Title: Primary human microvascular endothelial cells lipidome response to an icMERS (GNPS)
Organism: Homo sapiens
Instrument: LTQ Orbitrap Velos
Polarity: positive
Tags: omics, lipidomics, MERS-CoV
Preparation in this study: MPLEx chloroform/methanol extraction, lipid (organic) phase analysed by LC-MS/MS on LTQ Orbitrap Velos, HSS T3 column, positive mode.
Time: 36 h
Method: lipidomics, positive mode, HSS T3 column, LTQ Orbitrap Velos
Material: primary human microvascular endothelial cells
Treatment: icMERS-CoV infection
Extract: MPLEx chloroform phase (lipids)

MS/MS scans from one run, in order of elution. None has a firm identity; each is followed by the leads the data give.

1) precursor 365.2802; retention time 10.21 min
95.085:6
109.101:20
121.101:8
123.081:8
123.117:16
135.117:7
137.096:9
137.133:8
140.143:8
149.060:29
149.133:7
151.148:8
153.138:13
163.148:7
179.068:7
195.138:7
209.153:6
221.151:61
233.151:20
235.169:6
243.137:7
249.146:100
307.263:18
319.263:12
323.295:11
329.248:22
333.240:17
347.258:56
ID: Fragments with one fitting formula: 163.148 C12H19+, 153.138 C9H17N2+, 151.148 C11H19+, 149.133 C11H17+, 140.143 C9H18N+, 137.133 C10H17+, 137.096 C9H13O+, 135.117 C10H15+, 123.117 C9H15+, 123.081 C8H11O+, 121.101 C9H13+, 109.101 C8H13+, 95.085 C7H11+.

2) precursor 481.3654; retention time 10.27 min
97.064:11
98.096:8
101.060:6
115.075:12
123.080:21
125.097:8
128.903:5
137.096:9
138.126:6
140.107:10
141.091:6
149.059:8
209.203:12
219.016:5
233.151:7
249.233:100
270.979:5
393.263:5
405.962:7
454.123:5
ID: Fragments with one fitting formula: 140.107 C8H14NO+, 137.096 C9H13O+, 125.097 C8H13O+, 123.080 C8H11O+, 115.075 C6H11O2+, 101.060 C5H9O2+, 98.096 C6H12N+.

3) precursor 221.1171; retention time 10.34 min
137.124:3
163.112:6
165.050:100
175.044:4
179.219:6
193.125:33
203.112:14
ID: Tentative composition C13H17O3+. Much of the strong signal is not assigned to this ion.

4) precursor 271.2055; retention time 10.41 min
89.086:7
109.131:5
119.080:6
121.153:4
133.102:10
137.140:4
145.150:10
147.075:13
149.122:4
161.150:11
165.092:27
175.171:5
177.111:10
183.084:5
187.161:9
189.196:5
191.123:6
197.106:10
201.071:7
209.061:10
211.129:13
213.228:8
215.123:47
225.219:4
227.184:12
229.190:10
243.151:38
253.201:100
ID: The ion is C19H27O+. A better scan would help confirm this. Much of the strong signal is not assigned to this ion.

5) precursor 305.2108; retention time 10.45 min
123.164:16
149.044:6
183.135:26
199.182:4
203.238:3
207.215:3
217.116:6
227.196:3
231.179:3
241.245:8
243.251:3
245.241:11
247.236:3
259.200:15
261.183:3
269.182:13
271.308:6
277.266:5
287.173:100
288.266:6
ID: The ion is C19H29O3+. A better scan would help confirm this. Much of the strong signal is not assigned to this ion.

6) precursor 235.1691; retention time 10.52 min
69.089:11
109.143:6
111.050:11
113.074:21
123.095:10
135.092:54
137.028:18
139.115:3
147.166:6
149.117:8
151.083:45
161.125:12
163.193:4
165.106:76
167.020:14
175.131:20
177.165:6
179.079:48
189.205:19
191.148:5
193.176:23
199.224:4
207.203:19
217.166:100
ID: The ion is C15H23O2+. A better scan would help confirm this. Much of the strong signal is not assigned to this ion.

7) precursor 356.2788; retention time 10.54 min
121.065:38 (C8H9O+)
123.117:3
133.086:14
139.075:6 (C8H11O2+)
147.081:3
149.060:7 (C9H9O2+)
150.063:4
165.091:49 (C10H13O2+)
209.116:4
227.128:100 (C12H19O4+)
232.082:3
233.117:4
234.121:7
320.254:8
338.301:4
ID: [M+NH4]+ of C20H34O4; best candidate, uncertain: CC(C)(C)CC(C)(C)c1ccc(OCCOCCOCCO)cc1. Likely class: Benzene and substituted derivatives. Confidence 0.51.
Possible structures for C20H34O4 [M+NH4]+ (probability): CC(C)(C)CC(C)(C)c1ccc(OCCOCCOCCO)cc1, p=51% | CCCCCC(C)(C)c1ccc(OCCOCCOCCO)cc1, p=6% | not listed, p=43%

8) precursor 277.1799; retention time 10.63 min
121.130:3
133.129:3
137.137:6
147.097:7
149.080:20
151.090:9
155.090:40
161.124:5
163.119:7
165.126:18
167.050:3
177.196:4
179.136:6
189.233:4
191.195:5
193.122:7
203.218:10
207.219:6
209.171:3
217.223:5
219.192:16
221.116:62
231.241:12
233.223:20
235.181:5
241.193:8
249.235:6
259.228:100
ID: The ion is C17H25O3+. A better scan would help confirm this. Much of the strong signal is not assigned to this ion.

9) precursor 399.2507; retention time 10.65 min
199.079:15
299.176:100 (C16H28O3P+)
343.175:10
381.295:5
ID: Likely Tri(butoxyethyl)phosphate, CCCCOCCOP(=O)(OCCOCCCC)OCCOCCCC (C18H39O7P, [M+H]+). Likely class: Organic phosphoric acids and derivatives. A better scan would help confirm this. Confidence 0.85.
Possible structures for C18H39O7P [M+H]+ (probability): Tri(butoxyethyl)phosphate, CCCCOCCOP(=O)(OCCOCCCC)OCCOCCCC, p=85% | not listed, p=15%

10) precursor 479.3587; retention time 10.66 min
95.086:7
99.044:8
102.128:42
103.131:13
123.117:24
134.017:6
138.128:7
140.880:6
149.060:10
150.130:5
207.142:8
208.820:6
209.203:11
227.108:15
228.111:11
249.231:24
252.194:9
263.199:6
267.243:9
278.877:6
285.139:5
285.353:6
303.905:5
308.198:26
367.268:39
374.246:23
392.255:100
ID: Fragments with one fitting formula: 138.128 C9H16N+, 123.117 C9H15+, 102.128 C6H16N+, 99.044 C5H7O2+.

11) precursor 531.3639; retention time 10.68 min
121.065:22 (C8H9O+)
133.086:61
140.143:5 (C9H18N+)
147.081:7 (C10H11O+)
165.091:42 (C10H13O2+)
167.106:4
177.112:24
209.117:19 (C12H17O3+)
233.190:22 (C16H25O+)
253.141:3
271.154:9 (C14H23O5+)
277.216:54 (C18H29O2+)
315.180:10 (C16H27O6+)
321.244:7 (C20H33O3+)
359.207:100 (C18H31O7+)
418.294:3
471.331:41 (C26H47O7+)
ID: Tentative composition C27H51N2O8+. Confidence 0.58.
Possible structures for C27H47NO8 [M+NH4]+ (probability): CC(C)(C)CC(C)(C)c1ccc(OCCOCCOCCOCCOCCOCCOC(N)=O)cc1 (in silico), p=20% | not listed, p=80%

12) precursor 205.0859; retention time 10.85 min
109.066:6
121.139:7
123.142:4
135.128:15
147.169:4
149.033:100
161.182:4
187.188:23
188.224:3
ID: Tentative composition C12H13O3+. A better scan would help confirm this. Much of the strong signal is not assigned to this ion.

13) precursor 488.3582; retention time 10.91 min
105.070:41 (C8H9+)
119.049:6 (C8H7O+)
121.065:42 (C8H9O+)
122.068:18
133.086:100
134.089:26
147.081:11 (C10H11O+)
148.084:6
165.091:62 (C10H13O2+)
166.095:36
177.112:26
178.116:10
191.107:4 (C12H15O2+)
209.118:26 (C12H17O3+)
210.121:21
233.190:20 (C16H25O+)
234.194:31
271.155:6 (C14H23O5+)
272.158:8
277.217:37
278.220:74
315.179:5 (C16H27O6+)
316.184:9
322.246:9
359.207:35 (C18H31O7+)
360.210:76
377.254:6 (C19H37O7+)
472.336:24
ID: [M+NH4]+ of C26H46O7; best candidate, uncertain: CC(C)(C)CC(C)(C)c1ccc(OCCOCCOCCOCCOCCOCCO)cc1. Likely class: Benzene and substituted derivatives. Confidence 0.64.
Possible structures for C26H46O7 [M+NH4]+ (probability): CC(C)(C)CC(C)(C)c1ccc(OCCOCCOCCOCCOCCOCCO)cc1, p=64% | not listed, p=36%

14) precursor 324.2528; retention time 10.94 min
95.085:40 (C7H11+)
97.101:13 (C7H13+)
107.085:10 (C8H11+)
109.101:47 (C8H13+)
110.104:9
113.060:11 (C6H9O2+)
119.085:9 (C9H11+)
121.101:18 (C9H13+)
123.117:48 (C9H15+)
124.120:16
133.102:9 (C10H13+)
135.081:9 (C9H11O+)
135.117:12 (C10H15+)
137.133:21 (C10H17+)
149.133:14 (C11H17+)
151.148:20 (C11H19+)
195.138:10 (C12H19O2+)
202.109:10
279.269:11
282.280:24
288.208:9
289.216:11 (C19H29O2+)
289.254:19
292.231:13
296.294:31
306.243:25 (C19H32NO2+)
306.278:20
307.264:100
ID: The ion is C19H34NO3+. Confidence 0.99.

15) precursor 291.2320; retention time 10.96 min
95.085:4 (C7H11+)
109.101:12 (C8H13+)
121.101:4 (C9H13+)
123.117:7 (C9H15+)
135.081:8 (C9H11O+)
141.128:4 (C9H17O+)
149.060:18 (C9H9O2+)
149.097:4 (C10H13O+)
149.133:4 (C11H17+)
165.091:5 (C10H13O2+)
165.128:9 (C11H17O+)
169.123:8 (C10H17O2+)
175.112:5 (C12H15O+)
189.091:5
191.107:6 (C12H15O2+)
199.149:5
203.107:6
203.144:5 (C14H19O+)
207.137:5 (C13H19O2+)
215.180:5 (C16H23+)
217.160:5 (C15H21O+)
221.152:7
245.191:7 (C17H25O+)
245.228:7
255.211:13 (C19H27+)
273.186:26
273.222:26 (C19H29O+)
291.232:100 (C19H31O2+ (precursor))
ID: Ion C19H31O2+, likely [M+H]+ of C19H30O2; structure open. Confidence 0.77.
